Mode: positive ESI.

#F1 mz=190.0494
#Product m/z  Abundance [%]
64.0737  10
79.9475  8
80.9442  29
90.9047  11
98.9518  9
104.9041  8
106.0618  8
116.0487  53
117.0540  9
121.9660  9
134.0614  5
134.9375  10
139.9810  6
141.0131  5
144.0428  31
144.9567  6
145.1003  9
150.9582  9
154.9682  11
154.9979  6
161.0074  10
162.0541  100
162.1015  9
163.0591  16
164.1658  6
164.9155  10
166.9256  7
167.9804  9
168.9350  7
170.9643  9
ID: Likely formula C10H7NO3 ([M+H]+, ion C10H8NO3+). (p = 0.86). Retention time: 1.3 min.

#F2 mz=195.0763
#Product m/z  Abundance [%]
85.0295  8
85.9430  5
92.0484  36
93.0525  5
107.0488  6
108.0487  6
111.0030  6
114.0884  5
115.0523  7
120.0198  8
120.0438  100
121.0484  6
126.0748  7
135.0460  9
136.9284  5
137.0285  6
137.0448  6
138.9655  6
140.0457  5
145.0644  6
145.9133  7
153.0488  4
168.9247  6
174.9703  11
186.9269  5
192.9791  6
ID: [M+H]+ of C9H10N2O3; best candidate, uncertain: 4-Aminohippuric acid, Nc1ccc(C(=O)NCC(=O)O)cc1. (p = 0.58). Retention time: 0.7 min.
Ranked candidates for C9H10N2O3 [M+H]+: 0.58 4-Aminohippuric acid, Nc1ccc(C(=O)NCC(=O)O)cc1 | 0.42 not listed

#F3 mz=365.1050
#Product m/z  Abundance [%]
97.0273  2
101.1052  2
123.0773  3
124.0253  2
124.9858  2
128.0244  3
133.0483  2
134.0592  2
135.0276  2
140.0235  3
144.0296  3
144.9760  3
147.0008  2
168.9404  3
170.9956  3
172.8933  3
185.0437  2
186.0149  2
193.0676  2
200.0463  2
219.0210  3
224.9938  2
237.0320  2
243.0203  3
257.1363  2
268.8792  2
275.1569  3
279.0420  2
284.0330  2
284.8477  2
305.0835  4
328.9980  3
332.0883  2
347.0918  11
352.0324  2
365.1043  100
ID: Neutral losses: H2O to 347.0918, C2H4O2 to 305.0835, C6H12O6 to 185.0437. Retention time: 1.0 min.

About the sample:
Source: Homo sapiens
Instrument: maXis
This injection: material: breast milk; method: C18 RP-UHPLC, positive mode, maXis Impact; extract: 80% ethanol
Study: Breast Milk metabolomics - Solvent Screen - take 2
